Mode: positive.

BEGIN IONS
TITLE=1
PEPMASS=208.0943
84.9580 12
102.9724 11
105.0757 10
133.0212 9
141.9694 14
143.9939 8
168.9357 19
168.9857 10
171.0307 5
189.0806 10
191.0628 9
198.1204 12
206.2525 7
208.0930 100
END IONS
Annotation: Composition C9H15NNaO3+; not identified further. Another ion of the same compound would help confirm this. Retention time: 241 s.

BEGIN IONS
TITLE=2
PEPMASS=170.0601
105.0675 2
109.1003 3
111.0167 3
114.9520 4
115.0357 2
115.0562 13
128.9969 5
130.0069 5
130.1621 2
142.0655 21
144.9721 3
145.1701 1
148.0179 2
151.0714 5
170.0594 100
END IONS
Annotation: Ion formula probably C11H8NO+. Retention time: 251 s.

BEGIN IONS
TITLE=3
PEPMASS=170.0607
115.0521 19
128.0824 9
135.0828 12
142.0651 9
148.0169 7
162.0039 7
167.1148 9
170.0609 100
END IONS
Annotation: Composition C11H8NO+; not identified further. A better scan would help confirm this. Retention time: 252 s.

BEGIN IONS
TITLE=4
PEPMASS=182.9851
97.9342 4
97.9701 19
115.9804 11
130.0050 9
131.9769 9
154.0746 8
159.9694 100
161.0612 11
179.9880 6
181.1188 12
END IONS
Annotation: Likely inorganic or metal-containing ion. (p = 0.80). Retention time: 255 s.

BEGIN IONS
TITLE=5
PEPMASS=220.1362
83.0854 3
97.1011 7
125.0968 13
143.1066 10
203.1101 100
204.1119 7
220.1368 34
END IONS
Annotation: Ion formula probably C10H22NO2S+. A better scan would help confirm this. (p = 0.67). Retention time: 260 s.
Peak formulas, by exact mass: 97.1011 C7H13+ loss of C3H9NO2S; 125.0968 C8H13O+ loss of C2H9NOS; 143.1066 C8H15O2+ loss of C2H7NS; 203.1101 C10H19O2S+ loss of NH3; 220.1368 precursor

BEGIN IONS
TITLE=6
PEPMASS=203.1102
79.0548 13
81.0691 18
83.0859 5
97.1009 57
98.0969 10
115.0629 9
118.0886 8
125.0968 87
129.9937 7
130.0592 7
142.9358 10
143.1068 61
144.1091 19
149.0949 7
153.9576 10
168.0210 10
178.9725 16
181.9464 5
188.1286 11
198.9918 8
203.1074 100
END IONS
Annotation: No confident formula. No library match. Retention time: 260 s.

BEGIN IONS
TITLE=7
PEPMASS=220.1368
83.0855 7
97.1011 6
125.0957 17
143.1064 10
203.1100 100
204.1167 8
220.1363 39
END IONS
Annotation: Ion formula probably C10H22NO2S+. A better scan would help confirm this. (p = 0.68). Retention time: 262 s.
Peak formulas, by exact mass: 83.0855 C6H11+ loss of C4H11NO2S; 97.1011 C7H13+ loss of C3H9NO2S; 125.0957 C8H13O+ loss of C2H9NOS; 143.1064 C8H15O2+ loss of C2H7NS; 203.1100 C10H19O2S+ loss of NH3; 220.1363 precursor

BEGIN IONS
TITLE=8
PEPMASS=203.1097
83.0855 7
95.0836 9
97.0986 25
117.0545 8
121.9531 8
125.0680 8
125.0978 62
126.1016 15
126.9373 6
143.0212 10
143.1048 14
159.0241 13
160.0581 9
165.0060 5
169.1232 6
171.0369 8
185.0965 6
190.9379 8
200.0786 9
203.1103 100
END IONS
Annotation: Ion formula probably C10H19O2S+. A better scan would help confirm this. Some main peaks are unassigned, so the spectrum may be mixed. Retention time: 262 s.

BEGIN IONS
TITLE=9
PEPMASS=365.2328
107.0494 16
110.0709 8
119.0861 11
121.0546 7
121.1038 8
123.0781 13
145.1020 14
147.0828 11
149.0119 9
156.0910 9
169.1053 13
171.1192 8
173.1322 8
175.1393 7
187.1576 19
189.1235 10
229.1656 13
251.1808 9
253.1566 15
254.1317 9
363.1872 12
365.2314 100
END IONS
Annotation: Ion formula probably C21H33O5+. Retention time: 262 s.

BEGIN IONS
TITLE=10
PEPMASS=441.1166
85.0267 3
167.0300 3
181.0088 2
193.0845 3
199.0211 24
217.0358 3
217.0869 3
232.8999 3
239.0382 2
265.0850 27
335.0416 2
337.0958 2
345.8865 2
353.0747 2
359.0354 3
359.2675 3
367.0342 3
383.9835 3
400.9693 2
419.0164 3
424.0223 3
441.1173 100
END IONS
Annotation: Ion formula probably C21H22NaO9+. (p = 0.88). Retention time: 263 s.
Peak formulas, by exact mass: 85.0267 C2H6NaO2+; 199.0211 C6H8NaO6+; 217.0358 C8H9O7+; 217.0869 C13H13O3+; 335.0416 C15H11O9+ loss of C6H11Na; 359.0354 C15H12NaO9+ loss of C6H10; 441.1173 precursor

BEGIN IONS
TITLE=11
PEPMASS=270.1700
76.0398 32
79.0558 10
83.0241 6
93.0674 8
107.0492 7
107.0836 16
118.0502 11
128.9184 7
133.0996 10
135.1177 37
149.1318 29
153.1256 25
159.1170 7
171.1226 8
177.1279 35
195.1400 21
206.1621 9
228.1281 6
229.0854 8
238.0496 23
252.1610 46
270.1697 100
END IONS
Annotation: Ion formula probably C14H24NO4+. A better scan would help confirm this. (p = 0.78). Retention time: 264 s.
Peak formulas, by exact mass: 76.0398 C2H6NO2+ loss of C12H18O2; 107.0492 C7H7O+ loss of C7H17NO3; 118.0502 C4H8NO3+ loss of C10H16O; 135.1177 C10H15+ loss of C4H9NO4; 149.1318 C11H17+ loss of C3H7NO4; 159.1170 C12H15+ loss of C2H9NO4; 177.1279 C12H17O+ loss of C2H7NO3; 252.1610 C14H22NO3+ loss of H2O; 270.1697 precursor

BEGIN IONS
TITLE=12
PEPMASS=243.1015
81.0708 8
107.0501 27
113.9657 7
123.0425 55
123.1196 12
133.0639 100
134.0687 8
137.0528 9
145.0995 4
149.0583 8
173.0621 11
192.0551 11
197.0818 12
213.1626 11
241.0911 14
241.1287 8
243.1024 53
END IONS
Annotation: Composition C15H15O3+; not identified further. A better scan would help confirm this. (p = 0.98). Retention time: 264 s.
Peak formulas, by exact mass: 81.0708 C6H9+ loss of C9H6O3; 107.0501 C7H7O+ loss of C8H8O2; 133.0639 C9H9O+ loss of C6H6O2; 243.1024 precursor
Possible structures for C15H14O3 [M+H]+ (probability): Equol, Oc1ccc(C2COc3cc(O)ccc3C2)cc1 11%; 7,4'-Dihydroxyflavan, Oc1ccc(C2CCc3ccc(O)cc3O2)cc1 4%; 2-(3-hydroxyphenyl)-3,4-dihydro-2H-chromen-7-ol, Oc1cccc(C2CCc3ccc(O)cc3O2)c1 3%; none of these 82%

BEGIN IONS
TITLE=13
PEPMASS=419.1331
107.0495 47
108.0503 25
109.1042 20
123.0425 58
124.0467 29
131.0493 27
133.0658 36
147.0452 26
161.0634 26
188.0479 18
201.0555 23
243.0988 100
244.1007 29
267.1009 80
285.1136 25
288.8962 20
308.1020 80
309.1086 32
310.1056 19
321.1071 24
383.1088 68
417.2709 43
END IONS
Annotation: Ion C21H23O9+, likely [M+H]+ of C21H22O9; structure open. Some main peaks are unassigned, so the spectrum may be mixed. Retention time: 264 s.

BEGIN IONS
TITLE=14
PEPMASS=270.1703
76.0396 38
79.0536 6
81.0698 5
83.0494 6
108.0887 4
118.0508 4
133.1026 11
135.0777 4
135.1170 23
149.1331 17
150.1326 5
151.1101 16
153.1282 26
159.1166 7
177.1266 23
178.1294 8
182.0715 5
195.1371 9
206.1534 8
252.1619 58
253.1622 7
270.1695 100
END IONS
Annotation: Composition C14H24NO4+; not identified further. Class: Carboxylic acids and derivatives. (p = 1.00). Retention time: 265 s.
Peak formulas, by exact mass: 76.0396 C2H6NO2+ loss of C12H18O2; 79.0536 C6H7+ loss of C8H17NO4; 81.0698 C6H9+ loss of C8H15NO4; 83.0494 C5H7O+ loss of C9H17NO3; 118.0508 C4H8NO3+ loss of C10H16O; 135.1170 C10H15+ loss of C4H9NO4; 149.1331 C11H17+ loss of C3H7NO4; 153.1282 C10H17O+ loss of C4H7NO3; 159.1166 C12H15+ loss of C2H9NO4; 177.1266 C12H17O+ loss of C2H7NO3; 195.1371 C12H19O2+ loss of C2H5NO2; 206.1534 C13H20NO+ loss of CH2O2 + H2O; 270.1695 precursor
Possible structures for C14H23NO4 [M+H]+ (probability): CCCCCC1C(=O)CCC1CC(=O)NCC(=O)O (in silico) 12%; none of these 88%

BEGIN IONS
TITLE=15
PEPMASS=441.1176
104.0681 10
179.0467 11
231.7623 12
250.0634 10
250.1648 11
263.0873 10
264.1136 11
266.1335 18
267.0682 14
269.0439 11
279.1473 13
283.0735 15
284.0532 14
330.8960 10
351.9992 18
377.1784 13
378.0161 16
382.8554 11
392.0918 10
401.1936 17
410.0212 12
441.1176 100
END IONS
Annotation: Ion formula probably C21H22NaO9+. A better scan would help confirm this. Retention time: 266 s.

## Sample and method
Source: Mus musculus
Instrument: Bruker impact HD (Q-TOF)
Preparation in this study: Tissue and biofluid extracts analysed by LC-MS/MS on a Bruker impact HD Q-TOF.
Sample: material: urine; treatment: saline (vehicle control); time: embryonic day 17.5
Title: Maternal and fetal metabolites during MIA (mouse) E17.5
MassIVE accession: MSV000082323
